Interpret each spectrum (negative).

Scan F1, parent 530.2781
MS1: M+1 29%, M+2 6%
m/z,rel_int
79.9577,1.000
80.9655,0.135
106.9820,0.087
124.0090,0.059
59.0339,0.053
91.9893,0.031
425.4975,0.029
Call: Ion C26H44NO8S-, likely [M-H]- of C26H45NO8S; structure open. Likely class: Steroids and steroid derivatives. Confidence 0.83. tR 7.6 min. Energy setting: 53.
Annotated peaks: 80.9655 HO3S-

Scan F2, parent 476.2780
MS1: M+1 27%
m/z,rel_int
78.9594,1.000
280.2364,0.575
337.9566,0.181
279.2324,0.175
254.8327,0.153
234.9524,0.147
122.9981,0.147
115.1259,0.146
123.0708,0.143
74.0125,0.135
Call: Composition C23H43NO7P-; not identified further. A better scan would help confirm this. tR 7.7 min. Energy setting: 53.

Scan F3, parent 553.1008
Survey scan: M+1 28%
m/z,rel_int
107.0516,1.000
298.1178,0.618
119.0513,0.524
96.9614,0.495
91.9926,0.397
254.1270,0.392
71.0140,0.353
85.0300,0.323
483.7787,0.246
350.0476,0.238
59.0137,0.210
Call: Tentative composition C24H25O13S-. tR 7.4 min. Energy setting: 53.

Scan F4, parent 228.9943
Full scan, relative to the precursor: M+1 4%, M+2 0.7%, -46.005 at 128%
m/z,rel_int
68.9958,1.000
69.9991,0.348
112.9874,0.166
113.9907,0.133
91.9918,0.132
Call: Composition C4H3F6O4-; not identified further. Likely class: Organooxygen compounds. A better scan would help confirm this. Confidence 0.97. tR 7.7 min. Energy setting: 53.
Annotated peaks: 68.9958 CF3-

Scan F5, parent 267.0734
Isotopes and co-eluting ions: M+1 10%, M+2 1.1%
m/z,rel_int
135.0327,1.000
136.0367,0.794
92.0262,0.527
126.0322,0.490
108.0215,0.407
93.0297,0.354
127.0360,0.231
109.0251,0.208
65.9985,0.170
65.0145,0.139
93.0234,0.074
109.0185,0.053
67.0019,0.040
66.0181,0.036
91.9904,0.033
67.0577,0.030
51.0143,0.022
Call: [M-H]- of C10H12N4O5, probably Inosine, O=c1nc[nH]c2c1ncn2C1OC(CO)C(O)C1O. Likely class: Purine nucleosides. Confidence 0.72. tR 7.3 min. Energy setting: 53.
Candidates for C10H12N4O5 [M-H]-, with the chance of each: Inosine, O=c1nc[nH]c2c1ncn2C1OC(CO)C(O)C1O: 72% | 2-(hydroxymethyl)-5-(7H-purin-6-yloxy)oxolane-3,4-diol, OCC1OC(Oc2ncnc3nc[nH]c23)C(O)C1O: 4% | none of these: 24%
Annotated peaks: 65.0145 C3HN2- | 65.9985 C3NO- | 92.0262 C4H2N3- | 108.0215 C6H4O2-• | 126.0322 C6H6O3-• | 135.0327 C7H5NO2-•

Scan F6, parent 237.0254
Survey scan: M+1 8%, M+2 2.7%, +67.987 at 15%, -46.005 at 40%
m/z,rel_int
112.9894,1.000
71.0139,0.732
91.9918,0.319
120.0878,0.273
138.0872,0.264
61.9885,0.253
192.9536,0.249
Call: Tentative composition C7H9O9-. Another ion of the same compound would help confirm this. tR 7.3 min. Energy setting: 53.

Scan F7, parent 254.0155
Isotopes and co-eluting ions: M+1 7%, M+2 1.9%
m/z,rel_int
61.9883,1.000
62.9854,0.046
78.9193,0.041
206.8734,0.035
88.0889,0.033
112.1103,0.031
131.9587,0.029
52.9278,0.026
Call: Ranked ion formulas (unconfirmed): C7H12NO5S2- (51% of fragment height). tR 7.4 min. Energy setting: 53.

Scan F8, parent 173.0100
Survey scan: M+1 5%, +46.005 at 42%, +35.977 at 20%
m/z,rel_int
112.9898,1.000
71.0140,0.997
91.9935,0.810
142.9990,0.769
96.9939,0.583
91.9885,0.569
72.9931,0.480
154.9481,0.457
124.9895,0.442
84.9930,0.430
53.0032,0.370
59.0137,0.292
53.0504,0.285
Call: Composition C6H5O6-; not identified further. Confidence 0.92. tR 7.6 min. Energy setting: 53.
Annotated peaks: 53.0032 C3HO- | 59.0137 C2H3O2- | 71.0140 C3H3O2- | 72.9931 C2HO3- | 84.9930 C3HO3- loss of C3H4O3 | 96.9939 C4HO3- loss of C2H4O3 | 142.9990 C5H3O5- loss of CH2O

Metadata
Mass spectrometer: Thermo Q Exactive Orbitrap
Preparation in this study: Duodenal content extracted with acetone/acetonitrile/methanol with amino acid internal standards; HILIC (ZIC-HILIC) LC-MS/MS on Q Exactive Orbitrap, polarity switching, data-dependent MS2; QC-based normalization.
Run type: pooled QC
Sample: material: Duodenum; sample source: Quality Control; treatment group: Quality Control; chromatography: HILIC; Merck SeQuant ZIC-HILIC (150 x 2.1 mm, 5 µm)
Title: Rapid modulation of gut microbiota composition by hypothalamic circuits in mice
